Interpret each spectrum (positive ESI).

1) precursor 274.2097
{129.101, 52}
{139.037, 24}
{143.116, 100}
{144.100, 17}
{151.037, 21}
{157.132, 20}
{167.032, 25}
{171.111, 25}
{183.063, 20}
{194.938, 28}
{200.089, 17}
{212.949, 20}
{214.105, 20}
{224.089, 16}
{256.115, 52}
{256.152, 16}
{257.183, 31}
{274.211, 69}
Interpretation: Tentative composition C13H28N3O3+. It comes off at 115 s.
Peaks: 129.101 C6H13N2O+ | 139.037 C7H7O3+ | 143.116 C7H15N2O+ | 144.100 C7H14NO2+ | 157.132 C8H17N2O+ | 171.111 C8H15N2O2+ | 257.183 C13H25N2O3+ | 274.211 C13H28N3O3+ precursor

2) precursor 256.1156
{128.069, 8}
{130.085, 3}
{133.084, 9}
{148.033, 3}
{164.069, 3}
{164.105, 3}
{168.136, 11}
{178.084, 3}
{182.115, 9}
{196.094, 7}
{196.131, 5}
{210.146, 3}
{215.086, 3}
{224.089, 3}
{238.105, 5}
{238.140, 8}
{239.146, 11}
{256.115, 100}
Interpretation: Tentative composition C12H18NO5+. It comes off at 123 s.
Peaks: 128.069 C6H10NO2+ | 130.085 C6H12NO2+ | 133.084 C6H13O3+ | 164.069 C9H10NO2+ | 164.105 C10H14NO+ | 168.136 C10H18NO+ | 178.084 C10H12NO2+ | 182.115 C10H16NO2+ | 196.094 C10H14NO3+ | 224.089 C11H14NO4+ | 238.105 C12H16NO4+ | 256.115 C12H18NO5+ precursor

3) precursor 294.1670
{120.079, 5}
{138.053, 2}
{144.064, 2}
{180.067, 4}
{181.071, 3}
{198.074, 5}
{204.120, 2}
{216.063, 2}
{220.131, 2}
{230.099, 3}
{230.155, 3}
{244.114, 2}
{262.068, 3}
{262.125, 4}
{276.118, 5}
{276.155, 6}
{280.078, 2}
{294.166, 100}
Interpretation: Composition C16H24NO4+; not identified further. It comes off at 125 s.

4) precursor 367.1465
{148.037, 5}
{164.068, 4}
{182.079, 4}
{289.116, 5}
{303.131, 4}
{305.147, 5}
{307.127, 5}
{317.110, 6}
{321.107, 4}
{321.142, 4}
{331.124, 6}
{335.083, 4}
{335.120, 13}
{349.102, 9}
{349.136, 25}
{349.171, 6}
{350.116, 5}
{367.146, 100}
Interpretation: Tentative composition C17H23N2O7+. It comes off at 125 s.
Peaks: 148.037 C8H6NO2+ | 164.068 C9H10NO2+ | 182.079 C9H12NO3+ | 303.131 C16H19N2O4+ | 305.147 C16H21N2O4+ | 317.110 C16H17N2O5+ | 331.124 C17H19N2O5+ | 335.120 C16H19N2O6+ | 349.136 C17H21N2O6+ | 367.146 C17H23N2O7+ precursor

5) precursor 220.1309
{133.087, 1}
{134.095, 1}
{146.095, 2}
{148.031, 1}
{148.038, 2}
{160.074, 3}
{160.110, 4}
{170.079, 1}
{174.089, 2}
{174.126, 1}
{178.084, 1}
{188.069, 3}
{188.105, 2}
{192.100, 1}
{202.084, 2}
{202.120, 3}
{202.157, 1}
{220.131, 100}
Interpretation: Composition C13H18NO2+; not identified further. It comes off at 126 s.
Peaks: 134.095 C9H12N+ | 146.095 C10H12N+ | 148.038 C8H6NO2+ | 160.074 C10H10NO+ | 160.110 C11H14N+ | 174.089 C11H12NO+ | 174.126 C12H16N+ | 178.084 C10H12NO2+ | 188.105 C12H14NO+ | 192.100 C11H14NO2+ | 202.120 C13H16NO+ | 220.131 C13H18NO2+ precursor

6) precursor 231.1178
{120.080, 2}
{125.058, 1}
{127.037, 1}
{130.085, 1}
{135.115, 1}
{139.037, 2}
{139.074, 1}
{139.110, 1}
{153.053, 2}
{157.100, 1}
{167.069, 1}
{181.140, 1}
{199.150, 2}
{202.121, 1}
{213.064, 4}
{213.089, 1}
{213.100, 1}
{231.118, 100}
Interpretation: By mass alone: 157.100 C12H13+. It comes off at 127 s.

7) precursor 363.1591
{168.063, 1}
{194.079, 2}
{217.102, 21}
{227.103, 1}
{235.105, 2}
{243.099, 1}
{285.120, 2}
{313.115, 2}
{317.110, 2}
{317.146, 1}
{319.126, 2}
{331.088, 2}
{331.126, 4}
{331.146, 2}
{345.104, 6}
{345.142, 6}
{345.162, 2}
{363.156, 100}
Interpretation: Mass differences fit C6H10O4 to 217.102. It comes off at 127 s.

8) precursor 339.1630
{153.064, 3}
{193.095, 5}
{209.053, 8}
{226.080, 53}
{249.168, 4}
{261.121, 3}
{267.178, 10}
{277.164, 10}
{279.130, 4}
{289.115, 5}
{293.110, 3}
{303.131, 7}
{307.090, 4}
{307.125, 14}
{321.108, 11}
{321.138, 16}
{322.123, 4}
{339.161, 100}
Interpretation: Tentative composition C15H23N4O5+. The call may need more than this one scan. It comes off at 130 s.
Peaks: 153.064 C7H9N2O2+ | 193.095 C10H13N2O2+ | 209.053 C9H9N2O4+ | 226.080 C9H12N3O4+ | 249.168 C13H21N4O+ | 261.121 C14H17N2O3+ | 267.178 C13H23N4O2+ | 279.130 C14H19N2O4+ | 293.110 C14H17N2O5+ | 339.161 C15H23N4O5+ precursor
Ranked candidates for C15H22N4O5 [M+H]+: CC(C)CC(NC(=O)C1OC1C(=O)O)C(=O)NCCc1cnc[nH]1 (in silico): 13% | not listed: 87%

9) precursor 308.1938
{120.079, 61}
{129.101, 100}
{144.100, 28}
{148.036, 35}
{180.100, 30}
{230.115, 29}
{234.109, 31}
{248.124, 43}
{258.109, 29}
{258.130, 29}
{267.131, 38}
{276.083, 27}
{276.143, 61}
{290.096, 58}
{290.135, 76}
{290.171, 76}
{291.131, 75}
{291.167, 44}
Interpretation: Tentative composition C16H26N3O3+. It comes off at 134 s.

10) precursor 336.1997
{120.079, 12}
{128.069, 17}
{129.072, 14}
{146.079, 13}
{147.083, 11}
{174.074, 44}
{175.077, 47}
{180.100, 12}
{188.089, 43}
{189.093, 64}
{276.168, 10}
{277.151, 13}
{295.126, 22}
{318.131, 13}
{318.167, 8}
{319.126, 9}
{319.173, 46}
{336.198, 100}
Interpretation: Mass differences fit NH3 to 319.173. By mass alone: 174.074 C7H12NO4+, 146.079 C6H12NO3+, 128.069 C6H10NO2+, 120.079 C8H10N+. Often a marker: 120.079 (phenylalanine immonium); isomers are possible. It comes off at 140 s.

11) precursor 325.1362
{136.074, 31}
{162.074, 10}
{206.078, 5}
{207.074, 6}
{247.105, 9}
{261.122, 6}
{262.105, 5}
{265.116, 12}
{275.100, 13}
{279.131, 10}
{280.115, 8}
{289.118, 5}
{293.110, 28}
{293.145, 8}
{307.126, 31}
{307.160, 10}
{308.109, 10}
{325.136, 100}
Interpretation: C15H21N2O6+; most likely C15H20N2O6 as [M+H]+. No structure assigned. It comes off at 140 s.
Peaks: 136.074 C8H10NO+ | 162.074 C6H12NO4+ | 206.078 C11H12NO3+ | 207.074 C10H11N2O3+ | 247.105 C13H15N2O3+ | 262.105 C14H16NO4+ | 265.116 C13H17N2O4+ | 275.100 C14H15N2O4+ | 279.131 C14H19N2O4+ | 280.115 C14H18NO5+ | 293.110 C14H17N2O5+ | 307.126 C15H19N2O5+ | 308.109 C15H18NO6+ | 325.136 C15H21N2O6+ precursor

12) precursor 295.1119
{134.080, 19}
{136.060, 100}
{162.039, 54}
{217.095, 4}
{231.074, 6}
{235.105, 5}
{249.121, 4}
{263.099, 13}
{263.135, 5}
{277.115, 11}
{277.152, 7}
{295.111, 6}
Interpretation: C11H15N6O4+; most likely C11H14N6O4 as [M+H]+. No structure assigned. It comes off at 146 s.
Peaks: 134.080 C5H12NO3+ | 136.060 C5H6N5+ | 162.039 C6H4N5O+ | 295.111 C11H15N6O4+ precursor
Ranked candidates for C11H14N6O4 [M+H]+: NC(=O)Nc1ncnc2c1ncn2C1CC(O)C(CO)O1: 9% | O=C(Nc1ncnc2nc[nH]c12)NC1COC(CO)C1O (in silico): 3% | not listed: 88%

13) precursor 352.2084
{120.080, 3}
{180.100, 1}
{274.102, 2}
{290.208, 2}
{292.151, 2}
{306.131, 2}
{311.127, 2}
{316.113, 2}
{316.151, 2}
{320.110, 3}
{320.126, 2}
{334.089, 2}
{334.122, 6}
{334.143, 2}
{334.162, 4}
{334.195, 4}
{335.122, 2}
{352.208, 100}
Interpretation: Tentative composition C19H30NO5+. The call may need more than this one scan. It comes off at 148 s.

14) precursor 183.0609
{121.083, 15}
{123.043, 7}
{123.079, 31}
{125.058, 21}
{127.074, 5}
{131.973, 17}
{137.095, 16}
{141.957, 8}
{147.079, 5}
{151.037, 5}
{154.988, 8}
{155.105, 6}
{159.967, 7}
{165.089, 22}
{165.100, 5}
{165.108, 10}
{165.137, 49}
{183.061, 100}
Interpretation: By mass alone: 127.074 C7H11O2+. It comes off at 150 s.

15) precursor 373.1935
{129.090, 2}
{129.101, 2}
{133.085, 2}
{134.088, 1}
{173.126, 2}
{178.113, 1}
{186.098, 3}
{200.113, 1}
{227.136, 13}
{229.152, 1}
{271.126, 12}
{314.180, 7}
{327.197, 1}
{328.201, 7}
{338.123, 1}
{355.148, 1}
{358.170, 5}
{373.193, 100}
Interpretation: Mass differences fit C6H10O4 to 227.136. Formula candidates: C17H29N2O7+ (73% of fragment height). Top candidate: [M+H]+ of C17H28N2O7. Assuming C17H29N2O7+: main product ions: 271.126 C12H19N2O5+, 229.152 C11H21N2O3+, 227.136 C11H19N2O3+, 173.126 C8H17N2O2+, 133.085 C6H13O3+, 129.101 C6H13N2O+, 129.090 C7H13O2+. It comes off at 153 s.

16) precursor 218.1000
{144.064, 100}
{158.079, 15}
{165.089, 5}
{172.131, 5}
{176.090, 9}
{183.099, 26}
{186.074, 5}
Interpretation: Tentatively 2-(butanoylamino)pentanedioic acid, CCCC(=O)NC(CCC(=O)O)C(=O)O or a related isomer (C9H15NO5, [M+H]+). It comes off at 153 s.
Peaks: 144.064 C6H10NO3+ | 158.079 C7H12NO3+ | 176.090 C7H14NO4+ | 186.074 C8H12NO4+
Ranked candidates for C9H15NO5 [M+H]+: dimethyl (2S)-2-acetamidopentanedioate, COC(=O)CCC(NC(C)=O)C(=O)OC: 30% | 2-(butanoylamino)pentanedioic acid, CCCC(=O)NC(CCC(=O)O)C(=O)O: 16% | not listed: 54%

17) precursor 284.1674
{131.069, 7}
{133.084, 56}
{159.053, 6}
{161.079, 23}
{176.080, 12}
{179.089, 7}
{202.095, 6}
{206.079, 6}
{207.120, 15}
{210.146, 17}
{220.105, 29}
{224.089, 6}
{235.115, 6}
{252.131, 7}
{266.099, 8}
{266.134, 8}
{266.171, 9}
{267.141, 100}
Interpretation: C11H26NO7+; most likely C11H22O7 as [M+NH4]+. No structure assigned. It comes off at 162 s.
Peaks: 131.069 C6H11O3+ | 133.084 C6H13O3+ | 179.089 C7H15O5+ | 207.120 C9H19O5+ | 235.115 C10H19O6+ | 267.141 C11H23O7+

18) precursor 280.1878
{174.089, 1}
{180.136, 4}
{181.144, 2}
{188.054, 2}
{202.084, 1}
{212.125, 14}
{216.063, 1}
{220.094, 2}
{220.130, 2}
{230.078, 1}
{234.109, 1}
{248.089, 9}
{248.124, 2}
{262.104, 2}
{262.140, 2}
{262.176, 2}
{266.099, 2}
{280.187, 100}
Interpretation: Tentative composition C16H26NO3+. It comes off at 164 s.
Peaks: 180.136 C11H18NO+ | 212.125 C11H18NO3+ | 220.130 C13H18NO2+ | 262.176 C16H24NO2+ | 280.187 C16H26NO3+ precursor

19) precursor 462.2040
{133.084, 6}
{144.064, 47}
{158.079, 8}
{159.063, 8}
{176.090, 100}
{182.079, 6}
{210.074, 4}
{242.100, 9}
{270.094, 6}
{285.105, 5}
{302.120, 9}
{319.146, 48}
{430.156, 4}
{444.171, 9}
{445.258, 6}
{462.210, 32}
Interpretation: By mass alone: 159.063 C7H11O4+, 158.079 C7H12NO3+, 144.064 C6H10NO3+, 133.084 C6H13O3+. Formula candidates: C19H32N3O10+ (83% of fragment height). It comes off at 165 s.

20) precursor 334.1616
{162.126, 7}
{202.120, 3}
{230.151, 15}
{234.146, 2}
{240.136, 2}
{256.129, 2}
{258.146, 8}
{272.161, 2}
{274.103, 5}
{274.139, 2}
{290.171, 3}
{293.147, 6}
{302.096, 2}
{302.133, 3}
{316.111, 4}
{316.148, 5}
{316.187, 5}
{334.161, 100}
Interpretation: C18H24NO5+; most likely C18H23NO5 as [M+H]+. No structure assigned. It comes off at 167 s.
Peaks: 162.126 C11H16N+ | 202.120 C13H16NO+ | 230.151 C15H20NO+ | 234.146 C14H20NO2+ | 240.136 C16H18NO+ | 256.129 C16H18NO2+ | 258.146 C16H20NO2+ | 272.161 C17H22NO2+ | 290.171 C17H24NO3+ | 334.161 C18H24NO5+ precursor

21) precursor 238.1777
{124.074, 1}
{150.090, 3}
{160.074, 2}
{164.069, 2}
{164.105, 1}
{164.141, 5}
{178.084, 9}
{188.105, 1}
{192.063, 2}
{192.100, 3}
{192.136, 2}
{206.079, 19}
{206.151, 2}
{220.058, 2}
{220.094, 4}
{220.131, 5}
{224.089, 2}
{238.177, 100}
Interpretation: Tentative composition C14H24NO2+. The call may need more than this one scan. It comes off at 167 s.

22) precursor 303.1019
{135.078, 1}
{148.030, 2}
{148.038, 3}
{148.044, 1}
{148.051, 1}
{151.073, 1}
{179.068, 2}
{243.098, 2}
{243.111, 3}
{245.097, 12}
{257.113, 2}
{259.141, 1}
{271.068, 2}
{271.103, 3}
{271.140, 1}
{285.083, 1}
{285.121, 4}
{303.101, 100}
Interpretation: Not annotated. It comes off at 170 s.

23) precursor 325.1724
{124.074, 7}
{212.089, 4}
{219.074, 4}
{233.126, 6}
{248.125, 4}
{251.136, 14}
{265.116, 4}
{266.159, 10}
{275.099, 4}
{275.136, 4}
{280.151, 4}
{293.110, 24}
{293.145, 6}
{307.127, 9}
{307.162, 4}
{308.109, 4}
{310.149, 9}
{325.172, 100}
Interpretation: Likely calcium adduct ion: CaC10H29N4O5+. It comes off at 172 s.

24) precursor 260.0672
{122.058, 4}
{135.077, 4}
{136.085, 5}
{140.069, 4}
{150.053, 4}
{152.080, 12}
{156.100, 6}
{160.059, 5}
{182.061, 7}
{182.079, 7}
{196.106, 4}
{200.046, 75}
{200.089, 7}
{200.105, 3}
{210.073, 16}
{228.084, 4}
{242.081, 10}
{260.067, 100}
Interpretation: Mass differences fit C2H4O2 to 200.046. Formula candidates: C9H14N3O4S+ (69% of fragment height). Assuming C9H14N3O4S+: fragment formulas: 200.089 C9H14NO4+, 200.046 C7H10N3O2S+, 196.106 C9H14N3O2+, 182.079 C9H12NO3+, 160.059 C6H10NO4+, 156.100 C8H14NO2+, 152.080 C7H10N3O+, 150.053 C8H8NO2+, 140.069 C7H10NO2+, 136.085 C7H10N3+, 122.058 C7H8NO+. It comes off at 172 s.

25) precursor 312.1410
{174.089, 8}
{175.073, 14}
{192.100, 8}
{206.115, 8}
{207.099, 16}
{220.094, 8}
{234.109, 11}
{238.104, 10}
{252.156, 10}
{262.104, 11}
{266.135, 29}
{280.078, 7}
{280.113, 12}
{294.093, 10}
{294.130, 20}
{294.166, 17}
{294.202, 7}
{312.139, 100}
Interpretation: C15H22NO6+; most likely C15H21NO6 as [M+H]+. No structure assigned. It comes off at 176 s.
Peaks: 174.089 C11H12NO+ | 175.073 C11H11O2+ | 192.100 C11H14NO2+ | 206.115 C12H16NO2+ | 207.099 C12H15O3+ | 220.094 C12H14NO3+ | 234.109 C13H16NO3+ | 238.104 C12H16NO4+ | 262.104 C14H16NO4+ | 266.135 C14H20NO4+ | 294.130 C15H20NO5+ | 312.139 C15H22NO6+ precursor
Ranked candidates for C15H21NO6 [M+H]+: Domoic acid, CC(=CC=CC(C)C(=O)O)C1CNC(C(=O)O)C1CC(=O)O: 21% | not listed: 79%

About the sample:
Mass spectrometer: Orbitrap Fusion
Preparation in this study: Positive mode LC-MS/MS on an Orbitrap Fusion; MS2 acquisition.
This injection: method: positive mode, MS2, Orbitrap Fusion
Data set: DOM Interlab-LCMS 2021 - lab20
